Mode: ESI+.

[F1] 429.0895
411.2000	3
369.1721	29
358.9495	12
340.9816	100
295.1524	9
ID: Reads as siloxane background ion. A better scan would help confirm this. Confidence 0.93. Observed at 9.5 min.

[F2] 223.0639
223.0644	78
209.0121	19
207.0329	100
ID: Reads as siloxane background ion. Confidence 0.95. Observed at 8.6 min.

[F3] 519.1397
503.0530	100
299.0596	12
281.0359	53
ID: Reads as siloxane background ion. A better scan would help confirm this. Confidence 0.93. Observed at 8.6 min.

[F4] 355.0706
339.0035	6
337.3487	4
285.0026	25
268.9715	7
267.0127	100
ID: Reads as siloxane background ion. A better scan would help confirm this. Confidence 0.93. Observed at 8.5 min.

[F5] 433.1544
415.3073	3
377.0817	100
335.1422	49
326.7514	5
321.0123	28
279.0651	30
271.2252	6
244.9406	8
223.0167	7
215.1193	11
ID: Candidate ion formulas, none certain: C20H25N4O5S+, score 0.10. Observed at 7.6 min.

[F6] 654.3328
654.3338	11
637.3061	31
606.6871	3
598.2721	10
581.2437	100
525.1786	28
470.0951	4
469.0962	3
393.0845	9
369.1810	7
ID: Tentative composition C33H54NO8P2+. Confidence 0.58. Observed at 7.8 min.
Peaks:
  m/z 654.3338 precursor
  m/z 637.3061 C33H51O8P2+ (loss of NH3)
  m/z 598.2721 C29H46NO8P2+ (loss of C4H8)
  m/z 581.2437 C29H43O8P2+ (loss of C4H11N)
  m/z 525.1786 C25H35O8P2+
Ranked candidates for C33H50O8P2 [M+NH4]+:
  33% CC(C)(C)c1ccc(OP2(=O)OCC3(CO2)COP(=O)(Oc2ccc(C(C)(C)C)cc2C(C)(C)C)OC3)c(C(C)(C)C)c1
  67% something else

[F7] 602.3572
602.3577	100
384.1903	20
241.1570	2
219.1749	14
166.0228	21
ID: [M+Na]+ of C34H49N3O5, probably Cn1c(=O)n(Cc2cc(C(C)(C)C)c(O)c(C(C)(C)C)c2)c(=O)n(Cc2cc(C(C)(C)C)c(O)c(C(C)(C)C)c2)c1=O. Likely class: Benzene and substituted derivatives. Confidence 0.77. Observed at 9.1 min.
Peaks:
  m/z 602.3577 precursor
  m/z 384.1903 C19H27N3NaO4+
  m/z 241.1570 C15H22NaO+
  m/z 219.1749 C15H23O+ (piece *Cc1cc(C(C)(C)C)c(O)c(C(C)(C)C)c1)
  m/z 166.0228 C4H5N3NaO3+
Ranked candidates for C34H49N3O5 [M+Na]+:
  77% Cn1c(=O)n(Cc2cc(C(C)(C)C)c(O)c(C(C)(C)C)c2)c(=O)n(Cc2cc(C(C)(C)C)c(O)c(C(C)(C)C)c2)c1=O
  23% something else

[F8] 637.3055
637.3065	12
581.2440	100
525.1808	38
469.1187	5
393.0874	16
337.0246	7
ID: Tentative composition C33H51O8P2+. This ion alone may not settle the call. Confidence 0.70. Observed at 7.9 min.
Peaks:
  m/z 637.3065 precursor
  m/z 581.2440 C29H43O8P2+ (loss of C4H8)
  m/z 525.1808 C25H35O8P2+
  m/z 469.1187 C21H27O8P2+
  m/z 393.0874 C15H23O8P2+
  m/z 337.0246 C11H15O8P2+

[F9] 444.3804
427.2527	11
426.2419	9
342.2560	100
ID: Tentative composition C24H50N3O4+. A better scan would help confirm this. Much of the strong signal is not assigned to this ion. Observed at 9.7 min.

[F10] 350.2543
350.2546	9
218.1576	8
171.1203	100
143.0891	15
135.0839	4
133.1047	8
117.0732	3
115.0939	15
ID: Candidate ion formulas, none certain: C18H40NOS2+, score 0.12. Observed at 7.7 min.

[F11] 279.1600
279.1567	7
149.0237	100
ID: C16H23O4+; most likely C16H22O4 as [M+H]+. No structure assigned. Likely class: Benzene and substituted derivatives. Confidence 0.83. Observed at 7.4 min.
Peaks:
  m/z 279.1567 precursor
  m/z 149.0237 C8H5O3+
Ranked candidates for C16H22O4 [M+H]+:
  34% Dibutyl phthalate, CCCCOC(=O)c1ccccc1C(=O)OCCCC
  6% Octyl hydrogen phthalate, CCCCCCCCOC(=O)c1ccccc1C(=O)O
  6% Diisobutyl phthalate, CC(C)COC(=O)c1ccccc1C(=O)OCC(C)C
  54% something else

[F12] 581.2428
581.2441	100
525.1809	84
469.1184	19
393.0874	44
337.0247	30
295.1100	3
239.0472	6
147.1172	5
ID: Neutral losses: C4H8 to 525.1809. Low-mass fragments fit 147.1172 C11H15+. Candidate ion formulas, none certain: C23H42NaO15+, score 0.30; C29H43O8P2+, score 0.18. Observed at 7.9 min.

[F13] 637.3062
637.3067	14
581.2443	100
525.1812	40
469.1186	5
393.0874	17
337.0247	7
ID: Neutral losses: C4H8 to 581.2443. Candidate ion formulas, none certain: C29H49O15+, score 0.74. If right, neutral C29H48O15, [M+H]+. Under C29H49O15+: peaks explained: 581.2443 C25H41O15+, 525.1812 C21H33O15+, 469.1186 C17H25O15+, 393.0874 C11H21O15+, 337.0247 C7H13O15+. Observed at 8.2 min.

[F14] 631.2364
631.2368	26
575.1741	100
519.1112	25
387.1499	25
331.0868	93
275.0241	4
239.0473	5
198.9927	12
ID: Neutral losses: C4H8 to 575.1741. Candidate ion formulas, none certain: C36H41O6P2+, score 0.15. Observed at 9.3 min.

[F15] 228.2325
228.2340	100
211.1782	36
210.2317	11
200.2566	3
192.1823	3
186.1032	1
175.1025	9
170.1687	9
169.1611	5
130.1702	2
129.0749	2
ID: Tentative composition C14H30NO+. A better scan would help confirm this. Observed at 9.6 min.

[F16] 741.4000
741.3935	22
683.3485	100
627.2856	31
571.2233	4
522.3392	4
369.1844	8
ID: Not annotated. Observed at 8.5 min.

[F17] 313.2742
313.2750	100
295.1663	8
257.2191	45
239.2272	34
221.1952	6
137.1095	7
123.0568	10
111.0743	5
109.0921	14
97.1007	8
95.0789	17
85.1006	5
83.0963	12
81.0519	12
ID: Tentative composition C19H37O3+. Much of the strong signal is not assigned to this ion. Observed at 9.6 min.

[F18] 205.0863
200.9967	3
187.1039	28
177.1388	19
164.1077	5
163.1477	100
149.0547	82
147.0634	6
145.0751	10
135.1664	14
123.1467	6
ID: Tentative composition C12H13O3+. A better scan would help confirm this. Much of the strong signal is not assigned to this ion. Observed at 8.4 min.

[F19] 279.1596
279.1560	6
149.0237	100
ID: Tentatively Dibutyl phthalate, CCCCOC(=O)c1ccccc1C(=O)OCCCC or a related isomer (C16H22O4, [M+H]+). Likely class: Benzene and substituted derivatives. Confidence 0.51. Observed at 8.9 min.
Peaks:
  m/z 149.0237 C8H5O3+
Ranked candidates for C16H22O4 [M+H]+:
  51% Dibutyl phthalate, CCCCOC(=O)c1ccccc1C(=O)OCCCC
  7% Diisobutyl phthalate, CC(C)COC(=O)c1ccccc1C(=O)OCC(C)C
  5% MEHP, CCCCC(CC)COC(=O)c1ccccc1C(=O)O
  37% something else

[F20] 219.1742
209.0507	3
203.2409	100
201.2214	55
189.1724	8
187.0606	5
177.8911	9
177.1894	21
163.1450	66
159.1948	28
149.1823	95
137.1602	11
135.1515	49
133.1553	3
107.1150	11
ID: Tentative composition C15H23O+. A better scan would help confirm this. Much of the strong signal is not assigned to this ion. Observed at 8.2 min.

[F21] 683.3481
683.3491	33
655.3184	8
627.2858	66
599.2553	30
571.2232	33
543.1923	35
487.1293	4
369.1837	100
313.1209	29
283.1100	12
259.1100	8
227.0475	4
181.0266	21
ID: Tentative composition C35H57O9P2+. This ion alone may not settle the call. Confidence 0.72. Observed at 8.5 min.
Peaks:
  m/z 683.3491 precursor
  m/z 655.3184 C33H53O9P2+ (loss of C2H4)
  m/z 627.2858 C31H49O9P2+ (loss of C4H8)
  m/z 599.2553 C29H45O9P2+ (loss of C6H12)
  m/z 571.2232 C27H41O9P2+
  m/z 543.1923 C25H37O9P2+
  m/z 369.1837 C19H30O5P+
  m/z 313.1209 C15H22O5P+
  m/z 283.1100 C14H20O4P+
  m/z 259.1100 C12H20O4P+
  m/z 181.0266 C5H10O5P+

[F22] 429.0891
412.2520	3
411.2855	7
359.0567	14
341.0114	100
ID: Reads as siloxane background ion. A better scan would help confirm this. Confidence 0.93. Observed at 7.5 min.

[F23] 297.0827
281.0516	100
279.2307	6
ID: Reads as siloxane background ion. Confidence 0.95. Observed at 7.4 min.

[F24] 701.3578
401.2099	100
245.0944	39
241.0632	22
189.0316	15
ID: Tentative composition C35H59O10P2+. Confidence 0.75. Observed at 8.5 min.
Peaks:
  m/z 401.2099 C20H34O6P+
  m/z 245.0944 C11H18O4P+
  m/z 241.0632 C11H14O4P+
  m/z 189.0316 C7H10O4P+

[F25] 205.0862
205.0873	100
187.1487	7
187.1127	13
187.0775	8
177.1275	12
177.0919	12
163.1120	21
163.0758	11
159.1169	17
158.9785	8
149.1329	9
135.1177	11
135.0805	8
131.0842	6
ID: Tentative composition C12H13O3+. A better scan would help confirm this. Observed at 8.9 min.

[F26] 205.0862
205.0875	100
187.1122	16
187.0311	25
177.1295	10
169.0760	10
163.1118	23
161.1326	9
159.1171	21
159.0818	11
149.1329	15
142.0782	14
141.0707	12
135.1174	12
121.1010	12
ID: Tentative composition C12H13O3+. Observed at 7.6 min.

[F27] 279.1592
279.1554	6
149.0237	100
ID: Tentatively Dibutyl phthalate, CCCCOC(=O)c1ccccc1C(=O)OCCCC or a related isomer (C16H22O4, [M+H]+). Likely class: Benzene and substituted derivatives. Confidence 0.51. Observed at 8.0 min.
Peaks:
  m/z 149.0237 C8H5O3+
Ranked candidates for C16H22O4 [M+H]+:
  51% Dibutyl phthalate, CCCCOC(=O)c1ccccc1C(=O)OCCCC
  7% Diisobutyl phthalate, CC(C)COC(=O)c1ccccc1C(=O)OCC(C)C
  5% MEHP, CCCCC(CC)COC(=O)c1ccccc1C(=O)O
  37% something else

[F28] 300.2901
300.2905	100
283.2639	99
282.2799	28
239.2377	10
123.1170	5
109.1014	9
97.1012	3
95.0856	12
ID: [M+H]+ of C18H37NO2; probably Palmitoylethanolamide, CCCCCCCCCCCCCCCC(=O)NCCO or a near isomer. Likely class: Organonitrogen compounds. Confidence 0.74. Observed at 8.8 min.
Peaks:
  m/z 300.2905 precursor
  m/z 283.2639 C18H35O2+ (loss of NH3)
  m/z 282.2799 C18H36NO+ (loss of H2O)
  m/z 239.2377 C16H31O+ (loss of C2H7NO)
  m/z 123.1170 C9H15+
  m/z 109.1014 C8H13+
  m/z 95.0856 C7H11+
Ranked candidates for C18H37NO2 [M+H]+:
  74% Palmitoylethanolamide, CCCCCCCCCCCCCCCC(=O)NCCO
  4% 2-aminoethyl hexadecanoate, CCCCCCCCCCCCCCCC(=O)OCCN
  22% something else

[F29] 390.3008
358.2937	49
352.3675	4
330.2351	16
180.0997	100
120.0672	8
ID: Tentative composition C24H40NO3+. Much of the strong signal is not assigned to this ion. Observed at 9.2 min.

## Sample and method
Species: Homo sapiens
Mass spectrometer: LTQ Velos ETD
Method: lipidomics LC-MS/MS positive mode
Clinical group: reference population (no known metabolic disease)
Material: cerebrospinal fluid
Title: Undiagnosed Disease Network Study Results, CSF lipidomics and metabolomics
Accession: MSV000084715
